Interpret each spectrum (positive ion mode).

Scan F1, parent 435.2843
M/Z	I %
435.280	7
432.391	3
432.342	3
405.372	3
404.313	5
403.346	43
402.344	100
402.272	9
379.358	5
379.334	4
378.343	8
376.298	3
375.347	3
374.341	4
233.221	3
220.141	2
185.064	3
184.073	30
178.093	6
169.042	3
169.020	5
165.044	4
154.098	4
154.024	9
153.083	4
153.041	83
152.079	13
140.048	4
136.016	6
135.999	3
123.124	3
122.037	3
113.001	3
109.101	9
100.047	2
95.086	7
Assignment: Ion formula C27H40NaO3+; adduct and structure open. Another ion of the same compound would help confirm this. Much of the strong signal is not assigned to this ion. Retention time: 7.0 min.

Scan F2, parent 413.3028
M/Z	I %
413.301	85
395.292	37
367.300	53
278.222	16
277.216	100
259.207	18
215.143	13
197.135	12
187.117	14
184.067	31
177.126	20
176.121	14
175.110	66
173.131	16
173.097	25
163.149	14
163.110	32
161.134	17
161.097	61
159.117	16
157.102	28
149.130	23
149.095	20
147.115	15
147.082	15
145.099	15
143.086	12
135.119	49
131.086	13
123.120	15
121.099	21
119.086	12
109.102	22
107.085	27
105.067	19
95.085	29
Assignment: Neutral losses: H2O to 395.292, CH2O2 to 367.300. Small ions: 157.102 C12H13+, 107.085 C8H11+, 95.085 C7H11+. Retention time: 7.1 min.

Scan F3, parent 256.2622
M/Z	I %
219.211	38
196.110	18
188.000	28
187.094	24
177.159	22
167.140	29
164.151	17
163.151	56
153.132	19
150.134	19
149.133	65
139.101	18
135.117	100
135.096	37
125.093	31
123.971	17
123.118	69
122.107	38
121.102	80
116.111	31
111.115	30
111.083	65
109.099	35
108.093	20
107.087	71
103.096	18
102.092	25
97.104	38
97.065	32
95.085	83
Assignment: Unassigned. Retention time: 7.1 min.

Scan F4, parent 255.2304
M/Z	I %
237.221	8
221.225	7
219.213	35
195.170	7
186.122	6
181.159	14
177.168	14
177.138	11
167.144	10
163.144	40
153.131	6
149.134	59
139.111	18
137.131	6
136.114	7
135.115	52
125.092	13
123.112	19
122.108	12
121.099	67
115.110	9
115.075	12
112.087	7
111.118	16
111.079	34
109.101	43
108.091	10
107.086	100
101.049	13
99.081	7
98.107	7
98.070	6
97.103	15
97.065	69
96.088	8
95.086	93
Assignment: Ion formula C16H31O2+; adduct and structure open. This scan alone may not settle the call. Retention time: 7.1 min.

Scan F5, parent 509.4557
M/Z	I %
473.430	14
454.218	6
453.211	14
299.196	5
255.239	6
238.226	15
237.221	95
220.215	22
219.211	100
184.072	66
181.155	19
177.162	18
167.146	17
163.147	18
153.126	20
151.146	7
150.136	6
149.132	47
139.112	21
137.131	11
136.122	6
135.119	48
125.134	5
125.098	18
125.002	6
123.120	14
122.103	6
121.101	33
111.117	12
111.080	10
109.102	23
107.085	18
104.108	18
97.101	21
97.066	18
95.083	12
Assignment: Small ions: 149.132 C11H17+, 121.101 C9H13+, 109.102 C8H13+. Retention time: 7.1 min.

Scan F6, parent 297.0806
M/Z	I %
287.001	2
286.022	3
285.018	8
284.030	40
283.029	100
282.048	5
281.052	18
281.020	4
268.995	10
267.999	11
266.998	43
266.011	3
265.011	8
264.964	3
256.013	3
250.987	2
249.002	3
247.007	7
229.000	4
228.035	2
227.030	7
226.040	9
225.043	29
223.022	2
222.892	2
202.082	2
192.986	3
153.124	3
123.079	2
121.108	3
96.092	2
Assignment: Reads as siloxane background ion. This scan alone may not settle the call. (p = 0.92). Retention time: 7.1 min.

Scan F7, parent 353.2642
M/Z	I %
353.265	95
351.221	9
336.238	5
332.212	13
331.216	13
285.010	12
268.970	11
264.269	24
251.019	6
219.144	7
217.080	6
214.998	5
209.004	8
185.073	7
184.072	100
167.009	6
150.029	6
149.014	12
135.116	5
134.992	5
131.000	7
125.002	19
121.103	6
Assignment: Small ions: 150.029 C6H4N3O2+, 135.116 C10H15+. Retention time: 7.1 min.

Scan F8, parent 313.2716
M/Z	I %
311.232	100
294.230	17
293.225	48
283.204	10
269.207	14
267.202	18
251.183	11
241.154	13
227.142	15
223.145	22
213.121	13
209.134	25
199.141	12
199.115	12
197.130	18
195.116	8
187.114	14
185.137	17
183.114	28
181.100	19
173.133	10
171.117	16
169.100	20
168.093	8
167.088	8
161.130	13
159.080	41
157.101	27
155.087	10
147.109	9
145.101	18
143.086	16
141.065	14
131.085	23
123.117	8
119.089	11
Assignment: Best ion formula, uncertain: C19H37O3+. This scan alone may not settle the call. Much of the strong signal is not assigned to this ion. Retention time: 7.2 min.

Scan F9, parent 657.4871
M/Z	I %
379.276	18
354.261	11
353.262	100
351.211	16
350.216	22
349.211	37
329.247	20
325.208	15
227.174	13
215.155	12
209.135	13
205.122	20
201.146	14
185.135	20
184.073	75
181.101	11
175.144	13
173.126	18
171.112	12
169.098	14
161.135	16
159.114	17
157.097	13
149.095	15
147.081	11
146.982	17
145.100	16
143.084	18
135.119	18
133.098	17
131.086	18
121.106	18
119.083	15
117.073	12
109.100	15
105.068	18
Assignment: Small ions: 131.086 C10H11+, 109.100 C8H13+. Retention time: 7.2 min.

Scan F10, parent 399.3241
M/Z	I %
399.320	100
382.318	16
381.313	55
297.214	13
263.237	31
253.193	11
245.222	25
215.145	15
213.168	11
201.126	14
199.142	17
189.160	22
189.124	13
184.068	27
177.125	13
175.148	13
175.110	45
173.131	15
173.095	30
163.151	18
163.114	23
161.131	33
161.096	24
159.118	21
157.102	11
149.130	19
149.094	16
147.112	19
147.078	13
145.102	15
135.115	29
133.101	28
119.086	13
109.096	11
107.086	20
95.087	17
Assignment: Neutral losses: H2O to 381.313. Small ions: 147.112 C6H15N2O2+, 133.101 C10H13+, 107.086 C8H11+. Retention time: 7.4 min.

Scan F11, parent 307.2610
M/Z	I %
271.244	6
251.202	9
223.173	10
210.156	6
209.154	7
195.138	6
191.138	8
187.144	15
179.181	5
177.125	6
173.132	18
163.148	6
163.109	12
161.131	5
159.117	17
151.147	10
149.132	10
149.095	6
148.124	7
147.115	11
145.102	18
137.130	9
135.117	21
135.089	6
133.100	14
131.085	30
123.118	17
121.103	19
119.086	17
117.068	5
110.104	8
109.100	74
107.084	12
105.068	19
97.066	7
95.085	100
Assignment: Ion formula C20H35O2+; adduct and structure open. This scan alone may not settle the call. (p = 0.98). Retention time: 7.5 min.

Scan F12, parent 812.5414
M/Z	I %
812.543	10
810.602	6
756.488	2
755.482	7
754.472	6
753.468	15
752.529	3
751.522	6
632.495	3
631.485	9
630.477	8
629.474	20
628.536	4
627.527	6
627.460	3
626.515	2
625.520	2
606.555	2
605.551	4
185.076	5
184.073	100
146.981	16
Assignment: Neutral losses: C3H9N to 753.468. Best ion formula, uncertain: C42H80NNaO10P+. Class: Glycerophospholipids. (p = 0.62). Retention time: 7.5 min.

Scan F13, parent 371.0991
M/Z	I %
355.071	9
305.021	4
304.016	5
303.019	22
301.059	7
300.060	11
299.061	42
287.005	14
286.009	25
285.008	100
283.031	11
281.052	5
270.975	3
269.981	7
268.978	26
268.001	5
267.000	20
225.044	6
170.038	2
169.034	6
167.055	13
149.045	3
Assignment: Reads as siloxane background ion. (p = 0.95). Retention time: 7.7 min.

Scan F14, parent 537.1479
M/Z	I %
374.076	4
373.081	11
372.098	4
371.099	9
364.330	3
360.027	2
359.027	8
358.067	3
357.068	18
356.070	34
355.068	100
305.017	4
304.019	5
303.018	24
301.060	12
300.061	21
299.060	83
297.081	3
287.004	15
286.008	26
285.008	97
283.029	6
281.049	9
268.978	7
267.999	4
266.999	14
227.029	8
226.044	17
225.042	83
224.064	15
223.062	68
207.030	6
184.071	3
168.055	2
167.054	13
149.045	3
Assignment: Reads as siloxane background ion. (p = 0.95). Retention time: 7.7 min.

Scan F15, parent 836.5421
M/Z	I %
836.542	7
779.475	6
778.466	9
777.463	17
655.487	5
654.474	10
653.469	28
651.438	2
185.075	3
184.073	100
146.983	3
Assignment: Tentatively the lipid PC 38:7;O2 (C46H78NO10P, [M+H]+). This scan alone may not settle the call. (p = 0.68). Retention time: 7.8 min.

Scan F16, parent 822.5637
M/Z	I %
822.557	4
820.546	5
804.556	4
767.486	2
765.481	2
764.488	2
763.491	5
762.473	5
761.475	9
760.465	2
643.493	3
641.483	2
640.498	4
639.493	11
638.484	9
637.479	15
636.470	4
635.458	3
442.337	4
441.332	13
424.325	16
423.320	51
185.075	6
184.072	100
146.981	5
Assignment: Best ion formula, uncertain: C46H81NO9P+. (p = 0.63). Retention time: 8.0 min.

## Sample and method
Source given for the study: animalia
Mass spectrometer: maXis
Preparation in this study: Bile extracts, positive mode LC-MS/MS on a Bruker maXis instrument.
Method: positive mode LC-MS/MS, maXis
Material: bile
Title: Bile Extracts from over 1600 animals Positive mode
